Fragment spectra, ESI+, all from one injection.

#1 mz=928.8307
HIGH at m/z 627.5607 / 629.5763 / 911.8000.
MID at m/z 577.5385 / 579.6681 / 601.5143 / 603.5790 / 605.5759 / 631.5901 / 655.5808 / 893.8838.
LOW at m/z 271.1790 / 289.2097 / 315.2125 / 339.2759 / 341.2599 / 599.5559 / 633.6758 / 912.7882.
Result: Ion formula probably C59H110NO6+. This scan alone may not settle the call. Elutes at 71.3 min.

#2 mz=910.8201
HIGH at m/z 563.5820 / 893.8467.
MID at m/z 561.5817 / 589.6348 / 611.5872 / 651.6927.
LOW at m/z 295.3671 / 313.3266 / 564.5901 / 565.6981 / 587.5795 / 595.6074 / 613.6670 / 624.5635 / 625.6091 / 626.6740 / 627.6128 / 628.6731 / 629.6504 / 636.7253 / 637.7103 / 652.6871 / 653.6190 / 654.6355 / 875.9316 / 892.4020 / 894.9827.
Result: Ion formula probably C59H108NO5+. This scan alone may not settle the call. Elutes at 71.4 min.

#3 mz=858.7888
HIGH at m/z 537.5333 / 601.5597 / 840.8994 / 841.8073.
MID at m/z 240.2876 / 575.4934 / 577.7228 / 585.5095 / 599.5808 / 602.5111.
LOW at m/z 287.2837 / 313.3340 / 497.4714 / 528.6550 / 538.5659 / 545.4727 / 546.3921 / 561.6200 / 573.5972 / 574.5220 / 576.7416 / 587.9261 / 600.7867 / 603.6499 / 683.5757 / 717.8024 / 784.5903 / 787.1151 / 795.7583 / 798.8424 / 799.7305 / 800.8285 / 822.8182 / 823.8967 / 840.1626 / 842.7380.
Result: Ion formula probably C55H104NO5+. This scan alone may not settle the call. Elutes at 71.4 min.

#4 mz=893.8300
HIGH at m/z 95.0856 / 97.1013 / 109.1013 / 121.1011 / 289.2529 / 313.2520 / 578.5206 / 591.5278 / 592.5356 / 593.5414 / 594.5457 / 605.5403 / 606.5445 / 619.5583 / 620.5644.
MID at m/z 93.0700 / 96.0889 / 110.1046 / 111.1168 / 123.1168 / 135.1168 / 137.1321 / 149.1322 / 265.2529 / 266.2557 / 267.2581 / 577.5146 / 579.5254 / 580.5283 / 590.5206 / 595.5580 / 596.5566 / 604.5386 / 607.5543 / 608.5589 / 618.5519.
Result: Ion formula probably C55H109N2O6+. This ion alone may not settle the call. Confidence 0.76. Elutes at 71.4 min.
Peaks: 608.5589 = C38H74NO4+ | 606.5445 = C38H72NO4+ | 605.5403 = C38H71NO4+• | 594.5457 = C37H72NO4+ | 591.5278 = C33H71N2O6+ | 580.5283 = C36H70NO4+ | 577.5146 = C32H69N2O6+ | 313.2520 = C22H33O+ | 289.2529 = C20H33O+ | 265.2529 = C18H33O+ | 149.1322 = C11H17+ | 137.1321 = C10H17+ | 135.1168 = C10H15+ | 123.1168 = C9H15+ | 121.1011 = C9H13+ | 111.1168 = C8H15+ | 109.1013 = C8H13+ | 97.1013 = C7H13+ | 95.0856 = C7H11+ | 93.0700 = C7H9+

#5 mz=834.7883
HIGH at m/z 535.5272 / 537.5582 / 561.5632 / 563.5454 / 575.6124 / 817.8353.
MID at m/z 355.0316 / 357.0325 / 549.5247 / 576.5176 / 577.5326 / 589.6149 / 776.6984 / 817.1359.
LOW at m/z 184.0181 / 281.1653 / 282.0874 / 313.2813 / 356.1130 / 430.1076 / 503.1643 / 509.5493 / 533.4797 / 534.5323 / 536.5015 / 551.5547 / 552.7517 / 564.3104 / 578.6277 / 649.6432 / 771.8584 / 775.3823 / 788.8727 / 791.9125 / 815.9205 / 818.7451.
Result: Ion formula probably C53H104NO5+. Elutes at 71.5 min.

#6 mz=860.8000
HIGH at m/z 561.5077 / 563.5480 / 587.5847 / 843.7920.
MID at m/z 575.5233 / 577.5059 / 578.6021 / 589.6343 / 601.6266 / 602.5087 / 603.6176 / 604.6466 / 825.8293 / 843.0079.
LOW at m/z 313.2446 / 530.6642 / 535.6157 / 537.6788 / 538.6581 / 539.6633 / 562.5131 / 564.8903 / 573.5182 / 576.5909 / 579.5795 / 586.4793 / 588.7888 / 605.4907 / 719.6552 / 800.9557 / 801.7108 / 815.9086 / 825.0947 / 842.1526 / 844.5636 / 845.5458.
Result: Ion formula probably C55H106NO5+. This scan alone may not settle the call. Elutes at 71.5 min.

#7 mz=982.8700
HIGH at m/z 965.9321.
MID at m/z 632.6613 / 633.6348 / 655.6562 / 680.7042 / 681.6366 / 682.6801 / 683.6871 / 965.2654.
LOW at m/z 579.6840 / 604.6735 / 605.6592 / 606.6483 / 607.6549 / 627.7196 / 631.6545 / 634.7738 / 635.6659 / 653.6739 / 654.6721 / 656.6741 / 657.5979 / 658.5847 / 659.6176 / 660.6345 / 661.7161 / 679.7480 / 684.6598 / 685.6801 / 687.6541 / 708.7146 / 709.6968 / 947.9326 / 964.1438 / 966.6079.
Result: Ion formula probably C63H114NO6+. What was isolated is the M+2 isotope of that ion. Elutes at 71.5 min.

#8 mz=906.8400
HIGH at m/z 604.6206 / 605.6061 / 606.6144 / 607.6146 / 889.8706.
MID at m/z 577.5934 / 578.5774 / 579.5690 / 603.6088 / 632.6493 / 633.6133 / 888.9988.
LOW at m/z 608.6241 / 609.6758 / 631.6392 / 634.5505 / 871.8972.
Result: Ion formula probably C57H110NO6+. What was isolated is the M+2 isotope of that ion. Elutes at 71.5 min.

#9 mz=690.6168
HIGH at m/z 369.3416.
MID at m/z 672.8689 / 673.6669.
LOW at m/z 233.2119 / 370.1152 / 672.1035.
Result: Ion formula probably C47H80NO2+. This scan alone may not settle the call. Elutes at 71.5 min.

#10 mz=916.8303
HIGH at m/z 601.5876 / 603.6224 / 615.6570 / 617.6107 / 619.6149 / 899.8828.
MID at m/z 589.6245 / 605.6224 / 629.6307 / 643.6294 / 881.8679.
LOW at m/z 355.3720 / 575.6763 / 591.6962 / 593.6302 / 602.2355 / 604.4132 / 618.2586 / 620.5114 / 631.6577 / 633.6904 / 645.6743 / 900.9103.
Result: Ion formula probably C58H110NO6+. This scan alone may not settle the call. Elutes at 71.6 min.

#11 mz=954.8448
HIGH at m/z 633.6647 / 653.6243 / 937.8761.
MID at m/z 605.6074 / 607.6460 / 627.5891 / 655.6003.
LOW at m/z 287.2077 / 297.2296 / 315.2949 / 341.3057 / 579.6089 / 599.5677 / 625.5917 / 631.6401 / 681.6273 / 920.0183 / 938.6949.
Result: Ion formula probably C61H112NO6+. Elutes at 71.6 min.

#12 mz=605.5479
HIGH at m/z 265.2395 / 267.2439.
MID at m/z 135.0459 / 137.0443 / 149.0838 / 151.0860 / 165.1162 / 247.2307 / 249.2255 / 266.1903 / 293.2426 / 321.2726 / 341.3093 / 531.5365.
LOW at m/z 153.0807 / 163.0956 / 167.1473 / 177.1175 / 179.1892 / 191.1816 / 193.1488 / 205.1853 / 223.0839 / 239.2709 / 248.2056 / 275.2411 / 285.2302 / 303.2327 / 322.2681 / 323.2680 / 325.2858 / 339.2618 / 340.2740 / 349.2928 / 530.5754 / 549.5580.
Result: Ion formula probably C39H73O4+. This scan alone may not settle the call. Elutes at 71.6 min.

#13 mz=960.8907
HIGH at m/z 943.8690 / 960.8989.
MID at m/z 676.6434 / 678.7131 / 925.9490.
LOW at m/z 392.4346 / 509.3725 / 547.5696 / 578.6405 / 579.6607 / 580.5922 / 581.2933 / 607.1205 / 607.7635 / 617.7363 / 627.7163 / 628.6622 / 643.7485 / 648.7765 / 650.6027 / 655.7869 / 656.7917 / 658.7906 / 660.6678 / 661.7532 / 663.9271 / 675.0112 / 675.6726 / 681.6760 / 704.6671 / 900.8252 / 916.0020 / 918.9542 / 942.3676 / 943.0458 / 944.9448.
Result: Ion formula C61H118NO6+; adduct and structure open. This scan alone may not settle the call. Confidence 0.93. Elutes at 71.6 min.
Peaks: 960.8989 = C61H118NO6+ precursor | 943.8690 = C61H115O6+ (NH3 lost) | 681.6760 = C44H89O4+ | 678.7131 = C45H92NO2+

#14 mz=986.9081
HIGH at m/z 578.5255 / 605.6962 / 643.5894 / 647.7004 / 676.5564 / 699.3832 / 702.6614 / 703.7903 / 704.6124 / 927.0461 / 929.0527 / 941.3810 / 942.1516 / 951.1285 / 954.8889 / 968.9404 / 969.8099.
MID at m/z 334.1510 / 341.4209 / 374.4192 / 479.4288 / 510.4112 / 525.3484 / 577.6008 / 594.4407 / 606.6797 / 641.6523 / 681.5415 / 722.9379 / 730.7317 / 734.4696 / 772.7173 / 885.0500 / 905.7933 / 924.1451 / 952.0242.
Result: Ion formula probably C63H120NO6+. Elutes at 71.7 min.

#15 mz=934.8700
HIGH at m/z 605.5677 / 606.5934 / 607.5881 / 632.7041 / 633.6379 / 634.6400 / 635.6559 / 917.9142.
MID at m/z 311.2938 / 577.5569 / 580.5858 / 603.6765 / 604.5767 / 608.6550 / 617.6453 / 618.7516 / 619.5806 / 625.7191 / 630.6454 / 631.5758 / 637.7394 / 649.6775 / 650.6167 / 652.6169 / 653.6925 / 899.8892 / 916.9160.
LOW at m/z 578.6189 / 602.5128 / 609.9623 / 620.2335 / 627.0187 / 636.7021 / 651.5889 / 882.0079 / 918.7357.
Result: Ion formula probably C59H114NO6+. What was isolated is the M+2 isotope of that ion. Elutes at 71.7 min.

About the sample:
Organism: Mus musculus
Acquired on: LTQ Orbitrap Velos
Study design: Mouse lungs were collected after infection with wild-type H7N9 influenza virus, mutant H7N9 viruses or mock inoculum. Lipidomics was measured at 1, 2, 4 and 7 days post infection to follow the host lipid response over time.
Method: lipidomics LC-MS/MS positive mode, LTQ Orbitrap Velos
Time: 1 days
Material: lung
Study: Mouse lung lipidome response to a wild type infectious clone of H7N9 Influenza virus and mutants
